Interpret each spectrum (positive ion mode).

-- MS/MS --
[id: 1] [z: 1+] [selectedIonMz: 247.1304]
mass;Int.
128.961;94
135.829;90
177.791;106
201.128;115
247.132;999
Ion formula C13H20NaO3+; adduct and structure open. Another ion of the same compound would help confirm this. Eluted at 9.4 min. CE 35.

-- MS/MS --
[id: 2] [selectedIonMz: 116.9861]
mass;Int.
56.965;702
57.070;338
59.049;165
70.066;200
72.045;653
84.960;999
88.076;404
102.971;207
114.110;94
Likely inorganic or metal-containing ion. This scan alone may not settle the call. (p = 0.78). Eluted at 9.3 min. CE 35.

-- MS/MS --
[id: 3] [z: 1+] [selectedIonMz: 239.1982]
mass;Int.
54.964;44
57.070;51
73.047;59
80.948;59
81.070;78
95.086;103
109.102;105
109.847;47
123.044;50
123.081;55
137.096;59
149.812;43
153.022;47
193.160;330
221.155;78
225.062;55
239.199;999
Fragments with one fitting formula: 57.070 C4H9+. Eluted at 9.4 min. CE 35.

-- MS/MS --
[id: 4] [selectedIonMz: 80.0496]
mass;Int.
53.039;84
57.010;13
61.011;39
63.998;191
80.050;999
Tentative composition C5H6N+. Eluted at 9.4 min. CE 35.

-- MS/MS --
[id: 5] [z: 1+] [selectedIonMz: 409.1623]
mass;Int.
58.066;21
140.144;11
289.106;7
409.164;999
Ion formula C22H26NaO6+; adduct and structure open. Another ion of the same compound would help confirm this. Eluted at 9.3 min. CE 35.

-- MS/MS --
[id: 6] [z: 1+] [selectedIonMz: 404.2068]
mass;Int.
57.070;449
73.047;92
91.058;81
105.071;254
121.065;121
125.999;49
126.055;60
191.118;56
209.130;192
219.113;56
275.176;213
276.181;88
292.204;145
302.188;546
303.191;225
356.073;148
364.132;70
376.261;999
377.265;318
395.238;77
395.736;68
Ion formula C22H30NO6+; adduct and structure open. Another ion of the same compound would help confirm this. Eluted at 9.4 min. CE 35.

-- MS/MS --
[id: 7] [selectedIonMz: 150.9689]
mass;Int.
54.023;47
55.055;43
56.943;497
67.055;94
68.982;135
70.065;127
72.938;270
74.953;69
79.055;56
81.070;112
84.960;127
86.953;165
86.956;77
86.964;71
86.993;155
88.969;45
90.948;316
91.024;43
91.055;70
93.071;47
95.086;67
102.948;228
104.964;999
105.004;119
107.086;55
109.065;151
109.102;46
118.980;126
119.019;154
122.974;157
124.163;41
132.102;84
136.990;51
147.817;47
Likely inorganic or metal-containing ion. (p = 0.80). Eluted at 9.4 min. CE 35.

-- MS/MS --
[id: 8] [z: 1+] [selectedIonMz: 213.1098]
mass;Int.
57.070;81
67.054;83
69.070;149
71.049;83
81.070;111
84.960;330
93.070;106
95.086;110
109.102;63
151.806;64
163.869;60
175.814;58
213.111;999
Tentative composition C9H18NaO4+. (p = 0.60). Eluted at 9.3 min. CE 35.
Peaks: 57.070 = C4H9+; 67.054 = C5H7+; 69.070 = C5H9+; 71.049 = C4H7O+; 81.070 = C6H9+; 93.070 = C7H9+; 95.086 = C7H11+; 109.102 = C8H13+; 213.111 = precursor

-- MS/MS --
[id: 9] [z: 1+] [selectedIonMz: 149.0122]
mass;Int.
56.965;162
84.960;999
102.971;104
Probably not a sample metabolite as such: calcium adduct ion, CaC3H9O4+. (p = 0.96). Eluted at 9.4 min. CE 35.

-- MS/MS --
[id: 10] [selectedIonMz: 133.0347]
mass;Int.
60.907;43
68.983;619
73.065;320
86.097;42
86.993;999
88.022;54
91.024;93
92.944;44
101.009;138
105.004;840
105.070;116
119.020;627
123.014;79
Probably not a sample metabolite as such: magnesium adduct ion, MgC3H9O4+. (p = 0.97) The spectrum may be mixed. Eluted at 9.4 min. CE 35.

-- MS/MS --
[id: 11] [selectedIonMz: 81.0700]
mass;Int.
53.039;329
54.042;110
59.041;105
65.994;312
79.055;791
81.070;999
Tentative composition C6H9+. Eluted at 9.4 min. CE 35.

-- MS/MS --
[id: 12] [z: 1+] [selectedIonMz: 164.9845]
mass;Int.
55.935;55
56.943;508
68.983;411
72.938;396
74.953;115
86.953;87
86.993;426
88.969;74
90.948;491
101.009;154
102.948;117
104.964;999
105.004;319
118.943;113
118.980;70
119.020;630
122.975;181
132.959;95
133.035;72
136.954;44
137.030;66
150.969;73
Likely inorganic or metal-containing ion. (p = 0.80). Eluted at 9.4 min. CE 35.

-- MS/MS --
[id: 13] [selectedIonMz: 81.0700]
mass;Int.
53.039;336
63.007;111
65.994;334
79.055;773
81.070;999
Ion formula C6H9+; adduct and structure open. This scan alone may not settle the call. Eluted at 9.3 min. CE 35.

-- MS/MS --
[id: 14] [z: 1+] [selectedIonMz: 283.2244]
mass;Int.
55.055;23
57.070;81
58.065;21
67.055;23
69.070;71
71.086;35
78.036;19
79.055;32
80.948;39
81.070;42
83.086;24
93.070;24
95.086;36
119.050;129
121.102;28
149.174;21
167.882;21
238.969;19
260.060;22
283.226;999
C15H32NaO3+; most likely C15H32O3 as [M+Na]+. No structure assigned. Class: Organooxygen compounds. Another ion of the same compound would help confirm this. (p = 0.90). Eluted at 9.4 min. CE 35.
Peaks: 55.055 = C4H7+; 57.070 = C4H9+; 67.055 = C5H7+; 69.070 = C5H9+; 71.086 = C5H11+; 79.055 = C6H7+; 81.070 = C6H9+; 83.086 = C6H11+; 93.070 = C7H9+; 95.086 = C7H11+; 121.102 = C9H13+; 283.226 = precursor

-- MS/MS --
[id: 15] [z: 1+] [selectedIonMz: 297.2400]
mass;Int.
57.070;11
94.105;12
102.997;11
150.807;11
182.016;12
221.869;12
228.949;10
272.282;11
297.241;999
Ion formula C16H34NaO3+; adduct and structure open. Another ion of the same compound would help confirm this. Eluted at 9.4 min. CE 35.

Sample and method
Sample origin: Vibrio cholerae
MS platform: Thermo Fusion Orbitrap
Material: bacterial cells
Strain: N16961 background
Method: rp pos
Genotype: wild type
Sample: sample source: Bacterial origin
Data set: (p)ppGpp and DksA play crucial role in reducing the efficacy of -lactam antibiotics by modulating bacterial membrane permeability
